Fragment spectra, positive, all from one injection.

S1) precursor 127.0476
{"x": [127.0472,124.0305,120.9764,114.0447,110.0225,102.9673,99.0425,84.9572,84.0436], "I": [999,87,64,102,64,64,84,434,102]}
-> Low-mass fragments fit 110.0225 C5H4NO2+, 84.0436 C4H6NO+. Retention time: 93 s.

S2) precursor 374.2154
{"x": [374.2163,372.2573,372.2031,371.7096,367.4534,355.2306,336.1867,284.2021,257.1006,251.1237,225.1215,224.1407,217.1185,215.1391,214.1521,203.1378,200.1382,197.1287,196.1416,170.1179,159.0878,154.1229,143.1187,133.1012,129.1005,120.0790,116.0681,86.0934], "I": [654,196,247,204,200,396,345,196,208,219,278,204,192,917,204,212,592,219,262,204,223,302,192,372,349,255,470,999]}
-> Low-mass fragments fit 154.1229 C9H16NO+, 133.1012 C10H13+. Retention time: 153 s.

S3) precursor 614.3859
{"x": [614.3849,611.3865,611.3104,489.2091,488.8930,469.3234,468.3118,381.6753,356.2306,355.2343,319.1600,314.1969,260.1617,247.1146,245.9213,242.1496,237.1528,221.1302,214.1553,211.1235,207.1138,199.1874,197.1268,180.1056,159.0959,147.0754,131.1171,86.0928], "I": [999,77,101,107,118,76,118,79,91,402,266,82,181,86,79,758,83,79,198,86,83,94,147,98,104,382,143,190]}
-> Tentative composition C28H52N7O8+. Confidence 0.59. Retention time: 186 s.
Fragment ions: 614.3849 precursor | 468.3118 C18H42N7O7+ | 356.2306 C18H32N2O5+• | 319.1600 C12H23N4O6+ | 314.1969 C17H24N5O+ | 260.1617 C12H18N7+ | 247.1146 C7H15N6O4+ | 242.1496 C11H20N3O3+ | 197.1268 C10H17N2O2+ | 147.0754 C5H11N2O3+ | 131.1171 C6H15N2O+
Ranked candidates for C28H51N7O8 [M+H]+: CCC(C)C(NC(=O)C(NC(=O)C(C)NC(=O)C(C)N)C(C)C)C(=O)NC(CCC(N)=O)C(=O)NC(CC(C)C)C(=O)O 0.11 | other 0.89

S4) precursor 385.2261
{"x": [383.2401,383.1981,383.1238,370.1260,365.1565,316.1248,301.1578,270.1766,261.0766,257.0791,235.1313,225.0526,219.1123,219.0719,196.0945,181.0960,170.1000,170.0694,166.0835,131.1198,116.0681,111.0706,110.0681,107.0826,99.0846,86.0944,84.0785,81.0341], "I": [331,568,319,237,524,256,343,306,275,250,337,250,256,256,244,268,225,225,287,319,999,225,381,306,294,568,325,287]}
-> Unknown. Retention time: 191 s.

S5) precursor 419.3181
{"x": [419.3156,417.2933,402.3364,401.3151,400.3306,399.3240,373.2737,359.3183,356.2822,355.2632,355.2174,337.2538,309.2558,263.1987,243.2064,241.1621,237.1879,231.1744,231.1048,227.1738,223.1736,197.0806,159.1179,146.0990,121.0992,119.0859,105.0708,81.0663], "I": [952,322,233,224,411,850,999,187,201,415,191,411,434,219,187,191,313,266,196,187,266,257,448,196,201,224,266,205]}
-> Mass differences fit C2H6O to 373.2737. Low-mass fragments fit 119.0859 C9H11+. Retention time: 492 s.

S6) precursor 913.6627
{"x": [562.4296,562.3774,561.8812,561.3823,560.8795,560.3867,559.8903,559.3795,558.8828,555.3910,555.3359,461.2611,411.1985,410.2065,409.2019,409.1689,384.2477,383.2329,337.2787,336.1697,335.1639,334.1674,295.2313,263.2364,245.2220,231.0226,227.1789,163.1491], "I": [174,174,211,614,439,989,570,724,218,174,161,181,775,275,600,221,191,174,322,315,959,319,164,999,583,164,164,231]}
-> A weak lead: PS 44:4, C50H90NO10P, [M+NH4]+. Confidence 0.58. Retention time: 556 s.
Fragment ions: 561.3823 C25H58N2O9P+ | 555.3910 C30H56N2O5P+ | 555.3359 C25H52N2O9P+ | 384.2477 C17H39NO6P+ | 335.1639 C22H23O3+ | 263.2364 C18H31O+ | 245.2220 C13H29N2O2+ | 227.1789 C17H23+

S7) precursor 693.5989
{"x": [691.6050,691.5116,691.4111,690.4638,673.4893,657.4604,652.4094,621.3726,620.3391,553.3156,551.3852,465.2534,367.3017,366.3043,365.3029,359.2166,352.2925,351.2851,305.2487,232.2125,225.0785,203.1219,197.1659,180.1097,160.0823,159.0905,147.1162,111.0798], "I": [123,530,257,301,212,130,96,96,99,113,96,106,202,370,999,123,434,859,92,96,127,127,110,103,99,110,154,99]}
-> Low-mass fragments fit 159.0905 C10H11N2+, 147.1162 C11H15+. Retention time: 626 s.

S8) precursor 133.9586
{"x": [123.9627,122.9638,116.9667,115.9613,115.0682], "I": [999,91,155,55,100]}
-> Likely inorganic or metal-containing ion. Confidence 0.80. Retention time: 848 s.

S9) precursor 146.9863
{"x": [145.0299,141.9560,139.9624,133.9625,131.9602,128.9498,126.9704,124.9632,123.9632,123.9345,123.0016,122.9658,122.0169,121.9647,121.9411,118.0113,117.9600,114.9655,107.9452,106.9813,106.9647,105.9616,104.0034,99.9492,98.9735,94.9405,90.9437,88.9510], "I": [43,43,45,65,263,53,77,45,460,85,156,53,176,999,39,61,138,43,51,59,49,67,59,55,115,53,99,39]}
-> Likely inorganic or metal-containing ion. Confidence 0.65. Retention time: 898 s.

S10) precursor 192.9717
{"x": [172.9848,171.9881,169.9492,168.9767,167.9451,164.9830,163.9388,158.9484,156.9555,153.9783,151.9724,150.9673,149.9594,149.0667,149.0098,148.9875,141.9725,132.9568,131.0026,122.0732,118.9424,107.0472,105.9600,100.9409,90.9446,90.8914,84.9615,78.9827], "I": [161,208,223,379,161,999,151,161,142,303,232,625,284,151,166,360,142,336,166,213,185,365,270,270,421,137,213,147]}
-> Likely inorganic or metal-containing ion. Confidence 0.65. Retention time: 900 s.

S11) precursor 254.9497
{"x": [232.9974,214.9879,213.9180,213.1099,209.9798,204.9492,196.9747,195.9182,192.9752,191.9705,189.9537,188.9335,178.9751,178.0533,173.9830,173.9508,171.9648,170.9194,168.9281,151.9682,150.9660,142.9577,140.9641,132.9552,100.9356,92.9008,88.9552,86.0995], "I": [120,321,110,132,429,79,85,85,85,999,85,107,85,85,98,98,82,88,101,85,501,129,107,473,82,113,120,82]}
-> Likely inorganic or metal-containing ion. Confidence 0.65. Retention time: 902 s.

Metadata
Sample origin: Mus musculus
Instrument: maXis
Study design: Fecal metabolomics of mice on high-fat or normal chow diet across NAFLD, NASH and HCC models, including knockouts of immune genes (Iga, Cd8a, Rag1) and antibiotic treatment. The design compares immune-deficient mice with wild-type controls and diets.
Material: feces
Antibiotics: none
Health: NASH, HCC, no IgA
Extract: ethanol-water (9:1)
Strain: C57Bl/6
Time: 11 months
Genotype: Iga knockout
Treatment: high-fat diet
Method: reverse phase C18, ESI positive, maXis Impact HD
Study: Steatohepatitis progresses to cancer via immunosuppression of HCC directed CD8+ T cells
